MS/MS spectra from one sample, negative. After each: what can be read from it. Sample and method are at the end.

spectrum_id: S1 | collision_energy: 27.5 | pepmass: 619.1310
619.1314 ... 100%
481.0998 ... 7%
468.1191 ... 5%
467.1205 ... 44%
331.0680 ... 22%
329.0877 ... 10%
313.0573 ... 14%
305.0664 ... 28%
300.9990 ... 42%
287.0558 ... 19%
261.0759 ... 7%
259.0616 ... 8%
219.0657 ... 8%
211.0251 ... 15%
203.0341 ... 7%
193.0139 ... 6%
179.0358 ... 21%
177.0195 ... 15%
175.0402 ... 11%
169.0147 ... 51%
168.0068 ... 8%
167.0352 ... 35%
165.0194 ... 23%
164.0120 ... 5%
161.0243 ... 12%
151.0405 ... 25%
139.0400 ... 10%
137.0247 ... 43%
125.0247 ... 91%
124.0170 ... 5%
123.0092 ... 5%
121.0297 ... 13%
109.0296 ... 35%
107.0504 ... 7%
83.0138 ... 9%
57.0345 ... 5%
Ion C28H27O16-, likely [M-H]- of C28H28O16; structure open.
Ranked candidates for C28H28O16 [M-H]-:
  O=C(OCC1OC(OC2Cc3c(O)cc(O)cc3OC2c2cc(O)c(O)c(O)c2)C(O)C(O)C1O)c1cc(O)c(O)c(O)c1: 13%
  something else: 87%
Annotated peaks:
  619.1314: precursor
  481.0998: C21H21O13-
  467.1205: C21H23O12-
  331.0680: C13H15O10-
  329.0877: C14H17O9-
  313.0573: C13H13O9-
  305.0664: C15H13O7-
  287.0558: C15H11O6-
  259.0616: C14H11O5-
  219.0657: C12H11O4-
  211.0251: C9H7O6-
  193.0139: C9H5O5-
  179.0358: C9H7O4-
  177.0195: C9H5O4-
  175.0402: C10H7O3-
  169.0147: C7H5O5-
  167.0352: C8H7O4-
  165.0194: C8H5O4-
  161.0243: C9H5O3-
  151.0405: C8H7O3-
  139.0400: C7H7O3-
  137.0247: C7H5O3-
  125.0247: C6H5O3-
  121.0297: C7H5O2-
  109.0296: C6H5O2-
  107.0504: C7H7O-
  83.0138: C4H3O2-
  57.0345: C3H5O-

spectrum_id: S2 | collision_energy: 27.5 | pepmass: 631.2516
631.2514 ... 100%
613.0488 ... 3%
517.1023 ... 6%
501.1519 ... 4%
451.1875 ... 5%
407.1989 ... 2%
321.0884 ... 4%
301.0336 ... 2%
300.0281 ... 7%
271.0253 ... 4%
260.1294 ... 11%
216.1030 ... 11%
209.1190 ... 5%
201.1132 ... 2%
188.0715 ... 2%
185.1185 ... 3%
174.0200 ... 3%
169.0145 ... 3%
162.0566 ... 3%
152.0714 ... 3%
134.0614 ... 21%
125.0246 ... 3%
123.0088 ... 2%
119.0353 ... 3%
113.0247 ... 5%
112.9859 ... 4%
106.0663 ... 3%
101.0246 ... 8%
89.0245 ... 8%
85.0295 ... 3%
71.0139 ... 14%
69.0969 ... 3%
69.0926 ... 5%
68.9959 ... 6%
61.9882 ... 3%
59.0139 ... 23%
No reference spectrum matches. Tentative formulas, best first: C31H39N2O12- 0.34. Neutral losses: C6H12O6 to 451.1875. By mass alone: 125.0246 C6H5O3-, 119.0353 C4H7O4-, 113.0247 C5H5O3-, 106.0663 C7H8N-, 101.0246 C4H5O3-, 89.0245 C3H5O3-, 85.0295 C4H5O2-, 71.0139 C3H3O2-, 59.0139 C2H3O2-. Commonly read as 113.0247 (hexuronic acid or hexose fragment), 89.0245 (lactate), though other structures fit.

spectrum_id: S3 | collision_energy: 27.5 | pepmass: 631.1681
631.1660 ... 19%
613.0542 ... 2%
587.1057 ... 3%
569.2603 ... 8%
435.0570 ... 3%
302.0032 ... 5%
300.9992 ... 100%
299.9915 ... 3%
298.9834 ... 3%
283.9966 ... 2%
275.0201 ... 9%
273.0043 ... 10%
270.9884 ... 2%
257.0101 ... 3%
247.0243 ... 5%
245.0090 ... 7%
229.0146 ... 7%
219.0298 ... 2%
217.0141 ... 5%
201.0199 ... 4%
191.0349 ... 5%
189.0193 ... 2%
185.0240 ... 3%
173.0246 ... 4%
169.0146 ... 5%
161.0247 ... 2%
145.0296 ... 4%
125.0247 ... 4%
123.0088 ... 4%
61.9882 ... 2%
Ion formula probably C30H31O15-.
Annotated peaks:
  631.1660: precursor
  275.0201: C13H7O7-
  247.0243: C12H7O6-
  191.0349: C10H7O4-
  169.0146: C7H5O5-
  125.0247: C6H5O3-

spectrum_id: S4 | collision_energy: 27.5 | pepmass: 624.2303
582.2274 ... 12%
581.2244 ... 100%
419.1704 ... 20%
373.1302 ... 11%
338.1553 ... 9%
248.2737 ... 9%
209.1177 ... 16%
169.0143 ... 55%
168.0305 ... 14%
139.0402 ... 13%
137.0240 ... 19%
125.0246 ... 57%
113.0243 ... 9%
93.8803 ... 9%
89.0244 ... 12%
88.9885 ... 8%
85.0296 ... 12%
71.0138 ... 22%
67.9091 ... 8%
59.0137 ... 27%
Ion formula probably C29H38NO14-.
Annotated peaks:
  581.2244: C28H37O13- (HNCO lost)
  419.1704: C22H27O8-
  373.1302: C20H21O7-
  338.1553: C24H20NO-
  209.1177: C12H17O3-
  169.0143: C7H5O5-
  168.0305: C7H6NO4-
  139.0402: C7H7O3-
  137.0240: C7H5O3-
  125.0246: C6H5O3-
  113.0243: C5H5O3-
  89.0244: C3H5O3-
  88.9885: C2HO4-
  85.0296: C4H5O2-
  71.0138: C3H3O2-
  59.0137: C2H3O2-

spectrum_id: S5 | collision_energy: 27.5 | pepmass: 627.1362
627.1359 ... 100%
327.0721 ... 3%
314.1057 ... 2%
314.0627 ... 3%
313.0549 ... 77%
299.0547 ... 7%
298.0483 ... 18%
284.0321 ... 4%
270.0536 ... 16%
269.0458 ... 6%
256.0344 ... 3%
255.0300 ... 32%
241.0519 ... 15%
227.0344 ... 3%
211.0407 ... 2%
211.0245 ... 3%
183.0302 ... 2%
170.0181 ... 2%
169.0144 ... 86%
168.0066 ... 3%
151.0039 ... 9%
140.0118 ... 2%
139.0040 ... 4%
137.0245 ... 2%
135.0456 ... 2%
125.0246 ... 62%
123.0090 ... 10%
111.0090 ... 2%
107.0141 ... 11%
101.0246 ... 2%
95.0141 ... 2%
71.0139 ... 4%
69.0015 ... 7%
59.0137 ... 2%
Ion C30H27O15-, likely [M-H]- of C30H28O15; structure open.
Annotated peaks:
  627.1359: precursor
  298.0483: C16H10O6-•
  270.0536: C15H10O5-•
  269.0458: C15H9O5-
  241.0519: C14H9O4-
  169.0144: C7H5O5-
  125.0246: C6H5O3-
  71.0139: C3H3O2-

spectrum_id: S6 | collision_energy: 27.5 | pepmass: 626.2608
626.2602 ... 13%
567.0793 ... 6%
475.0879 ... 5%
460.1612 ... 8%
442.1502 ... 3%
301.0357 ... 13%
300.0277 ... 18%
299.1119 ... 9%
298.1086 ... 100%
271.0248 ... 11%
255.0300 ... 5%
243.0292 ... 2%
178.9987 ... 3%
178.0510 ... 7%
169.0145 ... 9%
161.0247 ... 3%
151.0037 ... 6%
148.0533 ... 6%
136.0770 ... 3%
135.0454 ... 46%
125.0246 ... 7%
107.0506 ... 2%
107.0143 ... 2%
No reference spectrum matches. Tentative formulas, best first: C33H40NO11- 0.72. If right, neutral C33H41NO11, [M-H]-. Assuming C33H40NO11-: peaks explained: 460.1612 C23H26NO9-, 301.0357 C15H9O7-, 298.1086 C17H16NO4-, 178.0510 C9H8NO3-, 169.0145 C7H5O5-, 135.0454 C8H7O2-, 125.0246 C6H5O3-.

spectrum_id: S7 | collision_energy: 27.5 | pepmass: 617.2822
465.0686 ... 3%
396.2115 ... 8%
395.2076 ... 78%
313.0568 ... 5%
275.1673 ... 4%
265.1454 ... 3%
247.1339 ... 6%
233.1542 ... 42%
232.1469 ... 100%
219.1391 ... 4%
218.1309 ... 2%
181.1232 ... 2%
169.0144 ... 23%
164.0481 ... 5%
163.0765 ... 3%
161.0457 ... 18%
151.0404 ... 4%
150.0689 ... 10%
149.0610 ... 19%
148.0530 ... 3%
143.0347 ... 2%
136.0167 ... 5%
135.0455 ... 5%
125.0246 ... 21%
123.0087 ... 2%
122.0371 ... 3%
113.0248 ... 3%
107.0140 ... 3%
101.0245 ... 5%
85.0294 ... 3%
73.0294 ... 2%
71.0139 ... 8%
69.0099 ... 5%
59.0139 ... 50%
Ion formula probably C29H45O14-.
Ranked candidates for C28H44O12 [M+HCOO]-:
  Picrasinoside G, COC1=CC(C)C2CC3OC(OC4OC(CO)C(O)C(O)C4O)CC4C(C)(O)C(OC)C(O)C(C2(C)C1=O)C34C: 15%
  something else: 85%
Annotated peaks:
  395.2076: C21H31O7-
  313.0568: C13H13O9-
  247.1339: C15H19O3-
  233.1542: C15H21O2-
  232.1469: C15H20O2-•
  169.0144: C7H5O5-
  161.0457: C6H9O5-
  149.0610: C9H9O2-
  135.0455: C8H7O2-
  125.0246: C6H5O3-
  101.0245: C4H5O3-
  71.0139: C3H3O2-
  59.0139: C2H3O2-

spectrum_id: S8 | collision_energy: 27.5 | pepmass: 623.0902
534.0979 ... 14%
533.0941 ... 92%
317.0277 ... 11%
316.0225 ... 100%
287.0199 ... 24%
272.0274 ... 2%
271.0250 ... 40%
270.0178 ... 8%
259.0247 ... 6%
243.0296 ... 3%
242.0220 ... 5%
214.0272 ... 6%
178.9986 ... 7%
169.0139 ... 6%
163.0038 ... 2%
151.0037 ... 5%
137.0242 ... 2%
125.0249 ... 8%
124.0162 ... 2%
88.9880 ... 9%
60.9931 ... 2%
Ion formula probably C26H23O18-.
Annotated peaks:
  533.0941: C24H21O14- (C2H2O4 lost)
  316.0225: C15H8O8-•
  259.0247: C13H7O6-
  169.0139: C7H5O5-
  125.0249: C6H5O3-
  88.9880: C2HO4-

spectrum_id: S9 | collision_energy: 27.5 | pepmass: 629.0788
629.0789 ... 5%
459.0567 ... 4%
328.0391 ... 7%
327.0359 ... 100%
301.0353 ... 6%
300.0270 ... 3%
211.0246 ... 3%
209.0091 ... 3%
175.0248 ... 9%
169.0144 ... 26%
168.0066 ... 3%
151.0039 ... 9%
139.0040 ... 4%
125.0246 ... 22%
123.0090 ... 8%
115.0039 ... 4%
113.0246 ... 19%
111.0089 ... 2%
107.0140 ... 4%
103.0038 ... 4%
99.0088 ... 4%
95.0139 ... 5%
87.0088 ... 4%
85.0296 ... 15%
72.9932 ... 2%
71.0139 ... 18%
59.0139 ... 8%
[M-H]- of C28H22O17; a weak lead is O=C(OC1C(Oc2c(-c3ccc(O)c(O)c3)oc3cc(O)cc(O)c3c2=O)OC(C(=O)O)C(O)C1O)c1cc(O)c(O)c(O)c1 or something close to it. Class: Flavonoids.
Ranked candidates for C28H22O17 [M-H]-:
  O=C(OC1C(Oc2c(-c3ccc(O)c(O)c3)oc3cc(O)cc(O)c3c2=O)OC(C(=O)O)C(O)C1O)c1cc(O)c(O)c(O)c1: 41%
  something else: 59%
Annotated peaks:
  629.0789: precursor
  459.0567: C21H15O12-
  327.0359: C13H11O10-
  301.0353: C15H9O7-
  175.0248: C6H7O6-
  169.0144: C7H5O5-
  125.0246: C6H5O3-
  113.0246: C5H5O3-
  103.0038: C3H3O4-
  95.0139: C5H3O2-
  87.0088: C3H3O3-
  85.0296: C4H5O2-
  71.0139: C3H3O2-
  59.0139: C2H3O2-

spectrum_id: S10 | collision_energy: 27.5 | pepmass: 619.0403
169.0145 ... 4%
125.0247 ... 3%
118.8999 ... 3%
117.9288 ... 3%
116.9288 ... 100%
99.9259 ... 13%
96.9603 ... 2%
Likely inorganic or metal-containing ion.

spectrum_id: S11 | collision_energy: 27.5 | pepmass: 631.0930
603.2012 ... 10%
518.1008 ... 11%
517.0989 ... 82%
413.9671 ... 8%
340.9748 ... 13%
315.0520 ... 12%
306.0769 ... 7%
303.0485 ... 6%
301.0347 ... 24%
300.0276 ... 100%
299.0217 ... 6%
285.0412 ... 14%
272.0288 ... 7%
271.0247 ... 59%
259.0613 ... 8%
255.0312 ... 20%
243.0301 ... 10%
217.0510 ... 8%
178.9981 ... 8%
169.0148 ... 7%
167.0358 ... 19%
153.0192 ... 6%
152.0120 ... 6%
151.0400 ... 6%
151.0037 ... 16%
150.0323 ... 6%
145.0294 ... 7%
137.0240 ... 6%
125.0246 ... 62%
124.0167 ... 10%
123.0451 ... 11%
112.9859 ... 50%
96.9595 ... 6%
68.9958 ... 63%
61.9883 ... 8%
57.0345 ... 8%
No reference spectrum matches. Formula: undetermined. By mass alone: 151.0400 C8H7O3-, 125.0246 C6H5O3-, 123.0451 C7H7O2-, 57.0345 C3H5O-.

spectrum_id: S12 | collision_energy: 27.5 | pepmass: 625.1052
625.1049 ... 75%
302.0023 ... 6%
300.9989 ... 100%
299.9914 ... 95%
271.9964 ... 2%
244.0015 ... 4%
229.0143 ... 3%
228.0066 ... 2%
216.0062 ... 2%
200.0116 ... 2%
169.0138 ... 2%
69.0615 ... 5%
Ion C26H25O18-, likely [M-H]- of C26H26O18; structure open.
Ranked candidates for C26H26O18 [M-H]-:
  Ellagic acid di-hexoside, O=c1oc2c(O)c(OC3OC(COC4OC(CO)C(O)C(O)C4O)C(O)C(O)C3O)cc3c(=O)oc4c(O)c(O)cc1c4c23: 34%
  O=c1oc2c(OC3OC(COC4OC(CO)C(O)C(O)C4O)C(O)C(O)C3O)c(O)cc3c(=O)oc4c(O)c(O)cc1c4c23: 18%
  O=c1oc2c(O)c(OCC3OC(OCC4OC(O)C(O)C(O)C4O)C(O)C(O)C3O)cc3c(=O)oc4c(O)c(O)cc1c4c23: 5%
  O=c1oc2c(O)c(OC3OC(CO)C(O)C(OC4OC(CO)C(O)C(O)C4O)C3O)cc3c(=O)oc4c(O)c(O)cc1c4c23 (in silico): 3%
  something else: 40%

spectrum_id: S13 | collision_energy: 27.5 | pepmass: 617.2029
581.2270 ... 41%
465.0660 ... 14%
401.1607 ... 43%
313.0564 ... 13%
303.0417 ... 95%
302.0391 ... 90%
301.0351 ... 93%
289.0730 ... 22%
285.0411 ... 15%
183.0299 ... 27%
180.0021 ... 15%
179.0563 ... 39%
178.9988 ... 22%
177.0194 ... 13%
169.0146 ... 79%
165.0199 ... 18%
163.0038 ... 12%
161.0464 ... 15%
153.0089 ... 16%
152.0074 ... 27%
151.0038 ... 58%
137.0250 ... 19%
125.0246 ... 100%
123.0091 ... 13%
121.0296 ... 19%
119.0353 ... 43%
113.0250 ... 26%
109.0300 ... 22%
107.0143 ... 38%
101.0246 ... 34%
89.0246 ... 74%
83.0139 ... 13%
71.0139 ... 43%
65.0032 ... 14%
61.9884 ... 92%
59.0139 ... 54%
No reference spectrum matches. Formula: undetermined. Neutral losses: HCl to 581.2270. By mass alone: 125.0246 C6H5O3-, 119.0353 C4H7O4-, 113.0250 C5H5O3-, 109.0300 C6H5O2-, 101.0246 C4H5O3-, 89.0246 C3H5O3-, 83.0139 C4H3O2-, 71.0139 C3H3O2-, 59.0139 C2H3O2-. Commonly read as 113.0250 (hexuronic acid or hexose fragment), 89.0246 (lactate), though other structures fit.

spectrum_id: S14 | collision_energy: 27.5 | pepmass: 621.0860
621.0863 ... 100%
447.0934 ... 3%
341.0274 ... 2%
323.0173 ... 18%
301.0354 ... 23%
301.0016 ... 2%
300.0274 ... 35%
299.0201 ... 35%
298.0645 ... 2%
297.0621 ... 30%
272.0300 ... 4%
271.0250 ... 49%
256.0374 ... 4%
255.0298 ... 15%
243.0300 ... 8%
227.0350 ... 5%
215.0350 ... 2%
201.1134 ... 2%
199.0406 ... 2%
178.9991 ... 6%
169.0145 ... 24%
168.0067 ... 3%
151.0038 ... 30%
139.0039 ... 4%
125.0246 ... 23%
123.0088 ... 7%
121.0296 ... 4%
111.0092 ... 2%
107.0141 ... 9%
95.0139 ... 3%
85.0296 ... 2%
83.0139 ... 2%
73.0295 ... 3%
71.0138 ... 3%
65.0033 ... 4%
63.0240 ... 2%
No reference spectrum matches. Tentative formulas, best first: C23H26O18P- 0.59. If right, neutral C23H27O18P, [M-H]-. Assuming C23H26O18P-: assigned ions: 447.0934 C21H19O11-, 323.0173 C10H12O10P-, 301.0354 C15H9O7-, 297.0621 C13H13O8-, 243.0300 C13H7O5-, 227.0350 C13H7O4-, 215.0350 C12H7O4-, 199.0406 C12H7O3-, 169.0145 C7H5O5-, 125.0246 C6H5O3-, 121.0296 C7H5O2-, 111.0092 C5H3O3-, 95.0139 C5H3O2-, 83.0139 C4H3O2-, 73.0295 C3H5O2-, 71.0138 C3H3O2-, 65.0033 C4HO-, 63.0240 C5H3-.

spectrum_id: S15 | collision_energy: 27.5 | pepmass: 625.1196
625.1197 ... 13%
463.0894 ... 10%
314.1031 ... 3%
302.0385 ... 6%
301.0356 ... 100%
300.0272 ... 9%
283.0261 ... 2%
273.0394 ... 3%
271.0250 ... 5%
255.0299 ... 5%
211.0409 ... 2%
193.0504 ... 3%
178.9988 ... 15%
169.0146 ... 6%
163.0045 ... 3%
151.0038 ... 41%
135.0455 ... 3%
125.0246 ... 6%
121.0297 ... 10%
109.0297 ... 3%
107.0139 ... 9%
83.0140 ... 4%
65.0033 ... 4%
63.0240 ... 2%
[M-H]- of C30H26O15; probably 3-O-beta-(6''-trans-caffeoyl)-galactopyranosyl quercetin, O=C(C=Cc1ccc(O)c(O)c1)OCC1OC(Oc2c(-c3ccc(O)c(O)c3)oc3cc(O)cc(O)c3c2=O)C(O)C(O)C1O or a near isomer. Class: Flavonoids.
Ranked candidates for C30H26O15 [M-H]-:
  3-O-beta-(6''-trans-caffeoyl)-galactopyranosyl quercetin, O=C(C=Cc1ccc(O)c(O)c1)OCC1OC(Oc2c(-c3ccc(O)c(O)c3)oc3cc(O)cc(O)c3c2=O)C(O)C(O)C1O: 16%
  O=C(C=Cc1ccc(O)c(O)c1)OC1C(Oc2c(-c3ccc(O)c(O)c3)oc3cc(O)cc(O)c3c2=O)OC(CO)C(O)C1O: 14%
  something else: 70%
Annotated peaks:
  625.1197: precursor
  463.0894: C21H19O12-
  301.0356: C15H9O7-
  169.0146: C7H5O5-
  125.0246: C6H5O3-
  121.0297: C7H5O2-
  83.0140: C4H3O2-

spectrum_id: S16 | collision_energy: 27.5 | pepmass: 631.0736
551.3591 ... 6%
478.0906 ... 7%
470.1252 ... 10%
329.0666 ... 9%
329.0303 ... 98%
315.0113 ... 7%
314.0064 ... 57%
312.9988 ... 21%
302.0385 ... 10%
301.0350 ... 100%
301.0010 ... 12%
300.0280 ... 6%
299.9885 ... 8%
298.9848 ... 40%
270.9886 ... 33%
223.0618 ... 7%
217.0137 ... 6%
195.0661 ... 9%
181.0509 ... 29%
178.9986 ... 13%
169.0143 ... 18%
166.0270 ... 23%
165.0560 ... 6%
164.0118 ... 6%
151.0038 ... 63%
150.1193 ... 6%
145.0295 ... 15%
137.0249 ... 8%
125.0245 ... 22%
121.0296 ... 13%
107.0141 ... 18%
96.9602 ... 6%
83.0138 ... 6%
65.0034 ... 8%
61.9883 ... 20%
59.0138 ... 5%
Ion formula probably C31H19O15-.
Annotated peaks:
  329.0303: C16H9O8-
  301.0350: C15H9O7-
  169.0143: C7H5O5-
  166.0270: C8H6O4-•
  145.0295: C9H5O2-
  137.0249: C7H5O3-
  125.0245: C6H5O3-
  121.0296: C7H5O2-
  83.0138: C4H3O2-
  65.0034: C4HO-
  59.0138: C2H3O2-

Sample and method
Organism listed for the study: Persicaria chinensis
Instrument: Q Exactive
Title: Reference metabolome of Persicaria chinensis, several tissues, redundant spectra removed
